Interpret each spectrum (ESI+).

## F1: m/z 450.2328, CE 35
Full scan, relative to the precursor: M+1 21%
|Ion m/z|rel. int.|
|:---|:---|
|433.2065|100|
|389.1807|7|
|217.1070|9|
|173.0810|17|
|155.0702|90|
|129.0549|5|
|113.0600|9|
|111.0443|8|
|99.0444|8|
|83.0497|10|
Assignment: The ion is C20H36NO10+. Observed at 1.4 min.
Annotated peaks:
- 389.1807 C18H29O9+ (C2H7NO lost)
- 217.1070 C10H17O5+
- 173.0810 C8H13O4+
- 155.0702 C8H11O3+
- 129.0549 C6H9O3+
- 113.0600 C6H9O2+
- 111.0443 C6H7O2+
- 99.0444 C5H7O2+
- 83.0497 C5H7O+

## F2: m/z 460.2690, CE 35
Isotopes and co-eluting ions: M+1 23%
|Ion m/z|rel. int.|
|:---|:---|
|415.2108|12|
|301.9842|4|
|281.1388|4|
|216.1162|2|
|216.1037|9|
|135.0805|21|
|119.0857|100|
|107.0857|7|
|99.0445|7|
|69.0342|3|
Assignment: Tentative composition C26H38NO6+. This scan alone may not settle the call. Observed at 1.4 min.
Annotated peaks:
- 135.0805 C9H11O+
- 119.0857 C9H11+
- 107.0857 C8H11+
- 99.0445 C5H7O2+

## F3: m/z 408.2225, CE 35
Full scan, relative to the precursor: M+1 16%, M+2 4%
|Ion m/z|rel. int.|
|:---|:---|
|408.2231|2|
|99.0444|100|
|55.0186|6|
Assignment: Tentatively C=CC(=O)OCCOCCOCCOCCOCCOCCOC(=O)C=C (C18H30O9, [M+NH4]+). Observed at 1.3 min.
Annotated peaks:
- 408.2231 C18H34NO9+ (precursor)
- 99.0444 C5H7O2+
- 55.0186 C3H3O+
Candidates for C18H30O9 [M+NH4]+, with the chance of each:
- C=CC(=O)OCCOCCOCCOCCOCCOCCOC(=O)C=C, p=63%
- C=CC(=O)OC(C)OCCOCCOCCOCCOC(C)OC(=O)C=C, p=5%
- something else, p=32%

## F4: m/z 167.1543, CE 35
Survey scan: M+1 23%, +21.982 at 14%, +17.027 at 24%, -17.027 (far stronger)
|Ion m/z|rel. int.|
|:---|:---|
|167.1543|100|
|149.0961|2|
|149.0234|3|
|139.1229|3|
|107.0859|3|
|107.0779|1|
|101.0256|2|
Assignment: Tentative composition C10H19N2+. Observed at 1.2 min.

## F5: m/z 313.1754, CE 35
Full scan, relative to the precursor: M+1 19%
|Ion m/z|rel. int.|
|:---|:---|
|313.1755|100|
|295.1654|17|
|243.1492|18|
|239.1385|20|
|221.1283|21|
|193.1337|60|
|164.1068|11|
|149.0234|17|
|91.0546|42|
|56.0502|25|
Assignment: Tentative composition C15H25N2O5+. Observed at 1.2 min.
Annotated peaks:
- 313.1755 C15H25N2O5+ (precursor)
- 295.1654 C15H23N2O4+ (H2O lost)
- 221.1283 C12H17N2O2+ (C3H8O3 lost)
- 193.1337 C11H17N2O+
- 164.1068 C10H14NO+
- 149.0234 C8H5O3+
- 91.0546 C7H7+
- 56.0502 C3H6N+

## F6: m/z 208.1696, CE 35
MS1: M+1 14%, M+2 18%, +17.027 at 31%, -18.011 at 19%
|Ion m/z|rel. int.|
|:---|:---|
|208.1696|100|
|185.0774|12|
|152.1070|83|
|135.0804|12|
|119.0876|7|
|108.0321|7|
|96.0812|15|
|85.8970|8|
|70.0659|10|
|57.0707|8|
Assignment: The ion is C13H22NO+. This scan alone may not settle the call. Observed at 1.1 min.
Annotated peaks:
- 208.1696 C13H22NO+ (precursor)
- 152.1070 C9H14NO+ (C4H8 lost)
- 135.0804 C9H11O+ (C4H11N lost)
- 96.0812 C6H10N+
- 70.0659 C4H8N+
- 57.0707 C4H9+

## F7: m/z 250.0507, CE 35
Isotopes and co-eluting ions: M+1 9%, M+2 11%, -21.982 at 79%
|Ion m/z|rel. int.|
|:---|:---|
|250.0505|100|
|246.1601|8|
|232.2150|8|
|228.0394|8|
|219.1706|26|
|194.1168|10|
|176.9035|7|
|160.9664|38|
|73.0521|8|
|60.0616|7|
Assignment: The ion is C7H17KNO4S+. This ion alone may not settle the call. Observed at 0.8 min.

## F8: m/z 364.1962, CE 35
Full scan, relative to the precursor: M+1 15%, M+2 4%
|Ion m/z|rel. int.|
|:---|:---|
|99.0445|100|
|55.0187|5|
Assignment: Likely C=CC(=O)OCCOCCOCCOCCOCCOC(=O)C=C (C16H26O8, [M+NH4]+). Observed at 1.5 min.
Annotated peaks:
- 99.0445 C5H7O2+ (*CCOC(=O)C=C)
- 55.0187 C3H3O+
Candidates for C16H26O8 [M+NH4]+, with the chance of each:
- C=CC(=O)OCCOCCOCCOCCOCCOC(=O)C=C, p=77%
- something else, p=23%

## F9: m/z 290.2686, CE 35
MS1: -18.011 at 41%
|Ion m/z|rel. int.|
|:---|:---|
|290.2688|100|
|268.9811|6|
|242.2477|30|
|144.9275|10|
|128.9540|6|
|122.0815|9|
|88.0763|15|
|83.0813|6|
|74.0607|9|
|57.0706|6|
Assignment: Tentative composition C16H36NO3+. Observed at 1.0 min.
Annotated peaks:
- 290.2688 C16H36NO3+ (precursor)
- 242.2477 C15H32NO+ (CH4O2 lost)
- 122.0815 C4H12NO3+
- 88.0763 C4H10NO+
- 74.0607 C3H8NO+
- 57.0706 C4H9+

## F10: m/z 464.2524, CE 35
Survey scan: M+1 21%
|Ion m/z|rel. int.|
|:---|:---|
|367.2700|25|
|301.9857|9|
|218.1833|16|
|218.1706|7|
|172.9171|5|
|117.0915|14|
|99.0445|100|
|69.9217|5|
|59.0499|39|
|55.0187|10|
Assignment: Low-mass fragments fit 117.0915 C6H13O2+, 99.0445 C5H7O2+. Observed at 1.3 min.

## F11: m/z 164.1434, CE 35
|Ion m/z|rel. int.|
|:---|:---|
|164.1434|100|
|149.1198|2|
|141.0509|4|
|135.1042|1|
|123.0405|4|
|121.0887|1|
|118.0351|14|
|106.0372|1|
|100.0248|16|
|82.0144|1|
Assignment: Tentative composition C11H18N+. The call may need more than this one scan. The spectrum may be mixed. Observed at 1.5 min.

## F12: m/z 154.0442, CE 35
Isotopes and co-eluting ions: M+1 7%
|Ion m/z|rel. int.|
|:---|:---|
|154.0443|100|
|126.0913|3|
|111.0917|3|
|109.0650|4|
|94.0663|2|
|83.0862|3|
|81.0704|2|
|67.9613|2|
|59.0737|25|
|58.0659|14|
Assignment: Low-mass fragments fit 109.0650 C7H9O+, 81.0704 C6H9+. Observed at 0.9 min.

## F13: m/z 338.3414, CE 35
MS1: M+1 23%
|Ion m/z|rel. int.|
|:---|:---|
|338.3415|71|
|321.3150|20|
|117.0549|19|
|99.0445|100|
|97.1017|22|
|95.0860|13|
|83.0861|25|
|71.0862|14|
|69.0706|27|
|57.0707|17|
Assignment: The ion is C22H44NO+. Observed at 1.4 min.
Annotated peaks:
- 338.3415 C22H44NO+ (precursor)
- 321.3150 C22H41O+ (NH3 lost)
- 97.1017 C7H13+
- 95.0860 C7H11+
- 83.0861 C6H11+
- 71.0862 C5H11+
- 69.0706 C5H9+
- 57.0707 C4H9+

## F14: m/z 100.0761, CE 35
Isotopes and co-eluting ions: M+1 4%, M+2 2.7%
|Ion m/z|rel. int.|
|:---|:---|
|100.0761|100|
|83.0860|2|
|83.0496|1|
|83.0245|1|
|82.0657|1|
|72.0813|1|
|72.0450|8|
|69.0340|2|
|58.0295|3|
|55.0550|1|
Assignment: Mass differences fit NH3 to 83.0496, C2H4 to 72.0450, CH5N to 69.0340, C3H6 to 58.0295. Low-mass fragments fit 83.0496 C5H7O+, 82.0657 C5H8N+, 72.0813 C4H10N+, 72.0450 C3H6NO+, 69.0340 C4H5O+. Observed at 0.9 min.

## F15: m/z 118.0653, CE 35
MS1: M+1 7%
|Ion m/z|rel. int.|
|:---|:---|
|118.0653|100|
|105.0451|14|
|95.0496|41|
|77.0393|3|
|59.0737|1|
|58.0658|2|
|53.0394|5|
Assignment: Tentative composition C8H8N+. Observed at 1.6 min.

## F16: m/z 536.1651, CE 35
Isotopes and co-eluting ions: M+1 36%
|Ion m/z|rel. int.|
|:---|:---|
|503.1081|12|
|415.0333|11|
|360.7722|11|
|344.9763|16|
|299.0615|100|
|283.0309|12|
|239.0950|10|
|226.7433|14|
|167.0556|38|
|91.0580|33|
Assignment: Likely siloxane background ion. Observed at 1.1 min.

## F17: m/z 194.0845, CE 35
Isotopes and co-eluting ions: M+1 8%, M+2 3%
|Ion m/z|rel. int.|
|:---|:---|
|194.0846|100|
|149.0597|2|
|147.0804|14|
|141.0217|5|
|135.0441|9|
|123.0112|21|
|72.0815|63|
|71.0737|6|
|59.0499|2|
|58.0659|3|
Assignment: Tentative composition C7H16NO3S+. Observed at 1.1 min.
Annotated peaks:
- 194.0846 C7H16NO3S+ (precursor)
- 123.0112 C3H7O3S+ (C4H9N lost)
- 72.0815 C4H10N+
- 58.0659 C3H8N+

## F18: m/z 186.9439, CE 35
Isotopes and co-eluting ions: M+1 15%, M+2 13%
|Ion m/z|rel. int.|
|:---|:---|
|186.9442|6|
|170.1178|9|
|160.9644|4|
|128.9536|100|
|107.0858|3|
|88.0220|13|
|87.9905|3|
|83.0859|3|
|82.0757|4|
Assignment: Likely inorganic or metal-containing ion. Observed at 1.0 min.

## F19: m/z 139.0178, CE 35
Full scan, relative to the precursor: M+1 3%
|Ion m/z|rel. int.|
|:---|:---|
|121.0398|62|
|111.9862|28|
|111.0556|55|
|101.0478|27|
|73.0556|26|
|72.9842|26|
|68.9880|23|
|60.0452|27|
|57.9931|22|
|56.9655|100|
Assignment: Reads as calcium adduct ion (CaC4H7N2O+). This scan alone may not settle the call. Observed at 0.9 min.

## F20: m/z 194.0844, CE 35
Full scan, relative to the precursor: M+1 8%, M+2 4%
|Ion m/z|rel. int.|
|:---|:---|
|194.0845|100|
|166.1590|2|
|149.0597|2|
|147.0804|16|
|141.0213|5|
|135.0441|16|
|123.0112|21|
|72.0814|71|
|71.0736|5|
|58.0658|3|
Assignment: Tentative composition C7H16NO3S+. Observed at 1.5 min.
Annotated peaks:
- 194.0845 C7H16NO3S+ (precursor)
- 123.0112 C3H7O3S+ (C4H9N lost)
- 72.0814 C4H10N+
- 58.0658 C3H8N+

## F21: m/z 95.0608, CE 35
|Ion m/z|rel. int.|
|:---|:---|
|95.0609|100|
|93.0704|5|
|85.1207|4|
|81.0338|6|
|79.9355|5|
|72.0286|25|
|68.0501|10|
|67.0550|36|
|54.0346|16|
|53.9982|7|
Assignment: Low-mass fragments fit 68.0501 C4H6N+. The spectrum may be mixed. Observed at 1.5 min.

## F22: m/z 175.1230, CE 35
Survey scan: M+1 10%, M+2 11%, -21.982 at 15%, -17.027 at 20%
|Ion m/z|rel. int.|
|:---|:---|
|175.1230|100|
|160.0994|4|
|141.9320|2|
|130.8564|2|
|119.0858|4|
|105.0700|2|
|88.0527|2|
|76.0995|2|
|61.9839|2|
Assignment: Tentative composition C11H15N2+. Observed at 1.2 min.
Annotated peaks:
- 175.1230 C11H15N2+ (precursor)
- 160.0994 C10H12N2+•
- 119.0858 C9H11+ (C2H4N2 lost)
- 105.0700 C8H9+ (C3H6N2 lost)
Candidates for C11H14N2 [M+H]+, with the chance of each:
- 1,4,5,6-tetramethylbenzimidazole, Cc1cc2c(ncn2C)c(C)c1C, p=18%
- something else, p=82%

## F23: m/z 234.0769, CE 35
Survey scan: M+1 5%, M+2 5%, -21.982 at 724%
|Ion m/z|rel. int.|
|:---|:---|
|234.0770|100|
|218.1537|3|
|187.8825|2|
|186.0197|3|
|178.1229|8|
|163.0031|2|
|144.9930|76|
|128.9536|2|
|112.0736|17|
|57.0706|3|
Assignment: Tentatively C[N+](C)(CCO)CCCS(=O)(=O)[O-] (C7H17NO4S, [M+Na]+). Observed at 0.9 min.
Annotated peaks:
- 234.0770 C7H17NNaO4S+ (precursor)
- 144.9930 C3H6NaO3S+ (C4H11NO lost)
- 112.0736 C4H11NNaO+
Candidates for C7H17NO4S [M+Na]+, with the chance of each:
- C[N+](C)(CCO)CCCS(=O)(=O)[O-], p=54%
- something else, p=46%

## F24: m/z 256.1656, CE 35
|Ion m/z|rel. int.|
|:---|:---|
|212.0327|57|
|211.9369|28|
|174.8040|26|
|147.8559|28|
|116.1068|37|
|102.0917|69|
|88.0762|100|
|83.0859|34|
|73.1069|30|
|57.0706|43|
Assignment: Tentative composition C12H22N3O3+. The spectrum may be mixed. Observed at 1.1 min.
Annotated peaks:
- 116.1068 C6H14NO+
- 102.0917 C5H12NO+
- 88.0762 C4H10NO+
- 83.0859 C6H11+
- 57.0706 C4H9+

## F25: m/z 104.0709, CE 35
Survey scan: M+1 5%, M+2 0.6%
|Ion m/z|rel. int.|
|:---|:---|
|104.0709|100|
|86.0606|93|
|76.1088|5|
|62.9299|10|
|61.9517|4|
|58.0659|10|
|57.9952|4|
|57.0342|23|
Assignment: Likely 3-aminoisobutanoic acid, CC(CN)C(=O)O (C4H9NO2, [M+H]+). Observed at 1.5 min.
Annotated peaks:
- 104.0709 C4H10NO2+ (precursor)
- 86.0606 C4H8NO+ (H2O lost)
- 58.0659 C3H8N+ (CH2O2 lost)
- 57.0342 C3H5O+ (CH5NO lost)
Candidates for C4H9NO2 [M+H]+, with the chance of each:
- 3-aminoisobutanoic acid, CC(CN)C(=O)O, p=79%
- something else, p=21%

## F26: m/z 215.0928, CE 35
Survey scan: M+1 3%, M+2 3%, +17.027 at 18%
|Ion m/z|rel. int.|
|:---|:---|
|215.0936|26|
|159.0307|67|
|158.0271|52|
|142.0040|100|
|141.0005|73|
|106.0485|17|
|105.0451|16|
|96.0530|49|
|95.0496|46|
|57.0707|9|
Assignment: Mass differences fit C4H8 to 159.0307. Low-mass fragments fit 105.0451 C6H5N2+, 95.0496 C6H7O+. Observed at 1.3 min.

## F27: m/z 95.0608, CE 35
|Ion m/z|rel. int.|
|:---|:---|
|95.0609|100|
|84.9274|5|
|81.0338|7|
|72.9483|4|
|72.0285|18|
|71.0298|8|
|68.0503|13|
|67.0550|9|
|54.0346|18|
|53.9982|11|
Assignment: Mass differences fit HCN to 68.0503. The spectrum may be mixed. Observed at 1.1 min.

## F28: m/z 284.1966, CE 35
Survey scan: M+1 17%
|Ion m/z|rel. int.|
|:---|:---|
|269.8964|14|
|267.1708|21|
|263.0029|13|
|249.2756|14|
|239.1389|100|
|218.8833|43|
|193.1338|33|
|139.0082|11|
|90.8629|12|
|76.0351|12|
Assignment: Tentative composition C14H26N3O3+. Observed at 0.9 min.
Annotated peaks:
- 267.1708 C14H23N2O3+ (NH3 lost)
- 239.1389 C12H19N2O3+ (C2H7N lost)
- 193.1338 C11H17N2O+ (C3H9NO2 lost)

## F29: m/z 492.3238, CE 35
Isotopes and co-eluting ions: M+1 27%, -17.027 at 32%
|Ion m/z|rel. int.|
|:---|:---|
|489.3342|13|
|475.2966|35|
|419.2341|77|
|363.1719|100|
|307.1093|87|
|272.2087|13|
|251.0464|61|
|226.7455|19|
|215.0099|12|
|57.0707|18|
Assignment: [M+NH4]+ of C28H43O4P; a weak lead is bis(2,4-ditert-butylphenyl) hydrogen phosphate, CC(C)(C)c1ccc(OP(=O)(O)Oc2ccc(C(C)(C)C)cc2C(C)(C)C)c(C(C)(C)C)c1 or something close to it. Likely class: Organic phosphoric acids and derivatives. Observed at 1.2 min.
Annotated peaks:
- 363.1719 C20H28O4P+
- 307.1093 C16H20O4P+
- 251.0464 C12H12O4P+
- 57.0707 C4H9+
Candidates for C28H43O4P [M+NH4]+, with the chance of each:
- bis(2,4-ditert-butylphenyl) hydrogen phosphate, CC(C)(C)c1ccc(OP(=O)(O)Oc2ccc(C(C)(C)C)cc2C(C)(C)C)c(C(C)(C)C)c1, p=37%
- bis(2,6-ditert-butylphenyl) hydrogen phosphate, CC(C)(C)c1cccc(C(C)(C)C)c1OP(=O)(O)Oc1c(C(C)(C)C)cccc1C(C)(C)C, p=4%
- bis(3,5-ditert-butylphenyl) hydrogen phosphate, CC(C)(C)c1cc(OP(=O)(O)Oc2cc(C(C)(C)C)cc(C(C)(C)C)c2)cc(C(C)(C)C)c1, p=3%
- something else, p=56%

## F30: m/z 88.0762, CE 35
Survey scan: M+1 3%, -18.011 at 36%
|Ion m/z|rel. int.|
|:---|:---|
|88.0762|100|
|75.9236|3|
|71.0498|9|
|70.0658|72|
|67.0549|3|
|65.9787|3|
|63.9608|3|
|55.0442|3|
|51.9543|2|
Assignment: C4H10NO+; most likely C4H9NO as [M+H]+. No structure assigned. Observed at 1.1 min.
Annotated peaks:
- 88.0762 C4H10NO+ (precursor)
- 71.0498 C4H7O+ (NH3 lost)
- 70.0658 C4H8N+ (H2O lost)
Candidates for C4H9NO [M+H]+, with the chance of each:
- 3-aminobut-3-en-2-ol, C=C(N)C(C)O, p=6%
- 1-aminobut-3-en-1-ol, C=CCC(N)O, p=4%
- 2-methylazetidin-2-ol, CC1(O)CCN1, p=4%
- something else, p=86%

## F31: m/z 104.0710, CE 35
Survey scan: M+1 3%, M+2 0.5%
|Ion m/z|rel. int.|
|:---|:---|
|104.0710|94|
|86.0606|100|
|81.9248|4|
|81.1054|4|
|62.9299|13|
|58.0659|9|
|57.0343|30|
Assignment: Likely 3-aminoisobutanoic acid, CC(CN)C(=O)O (C4H9NO2, [M+H]+). Observed at 1.1 min.
Annotated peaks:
- 104.0710 C4H10NO2+ (precursor)
- 86.0606 C4H8NO+ (H2O lost)
- 58.0659 C3H8N+ (CH2O2 lost)
- 57.0343 C3H5O+ (CH5NO lost)
Candidates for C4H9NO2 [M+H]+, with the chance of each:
- 3-aminoisobutanoic acid, CC(CN)C(=O)O, p=79%
- something else, p=21%

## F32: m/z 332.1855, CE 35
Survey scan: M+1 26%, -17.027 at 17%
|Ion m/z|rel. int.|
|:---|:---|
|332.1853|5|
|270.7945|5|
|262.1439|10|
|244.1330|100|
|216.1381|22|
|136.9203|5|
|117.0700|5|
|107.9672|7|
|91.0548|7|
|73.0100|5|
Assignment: Tentative composition C19H26NO4+. Observed at 1.0 min.
Annotated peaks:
- 332.1853 C19H26NO4+ (precursor)
- 262.1439 C15H20NO3+ (C4H6O lost)
- 244.1330 C15H18NO2+ (C4H8O2 lost)
- 216.1381 C14H18NO+
- 117.0700 C9H9+
- 91.0548 C7H7+

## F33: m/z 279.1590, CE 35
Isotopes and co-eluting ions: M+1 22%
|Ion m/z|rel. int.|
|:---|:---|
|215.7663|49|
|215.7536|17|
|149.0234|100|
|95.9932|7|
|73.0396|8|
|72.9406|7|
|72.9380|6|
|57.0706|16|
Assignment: [M+H]+ of C16H22O4; a weak lead is Dibutyl phthalate, CCCCOC(=O)c1ccccc1C(=O)OCCCC or something close to it. Observed at 1.0 min.
Annotated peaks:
- 149.0234 C8H5O3+
- 57.0706 C4H9+
Candidates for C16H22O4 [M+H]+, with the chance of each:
- Dibutyl phthalate, CCCCOC(=O)c1ccccc1C(=O)OCCCC, p=53%
- Diisobutyl phthalate, CC(C)COC(=O)c1ccccc1C(=O)OCC(C)C, p=9%
- 2-Methyl butyl propyl phthalate, CCCOC(=O)c1ccccc1C(=O)OCC(C)CC, p=5%
- Octyl hydrogen phthalate, CCCCCCCCOC(=O)c1ccccc1C(=O)O, p=5%
- something else, p=28%

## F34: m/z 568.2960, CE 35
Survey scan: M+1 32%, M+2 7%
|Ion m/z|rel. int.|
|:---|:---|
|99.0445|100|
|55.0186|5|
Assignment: C25H46NO13+; most likely C25H42O13 as [M+NH4]+. No structure assigned. Observed at 1.4 min.
Annotated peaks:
- 99.0445 C5H7O2+
- 55.0186 C3H3O+

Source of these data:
Mass spectrometer: Q Exactive
Material: marine particulate matter on filter
Setting: Puget Sound seawater, 8 m depth, summer
Method: HILIC positive mode DDA
Time: 12 hours
Dose: 90 nM
Latitude and longitude as deposited: 48.15 N, 123.01 W
Treatment: 13C7,15N-labelled homarine
Dataset: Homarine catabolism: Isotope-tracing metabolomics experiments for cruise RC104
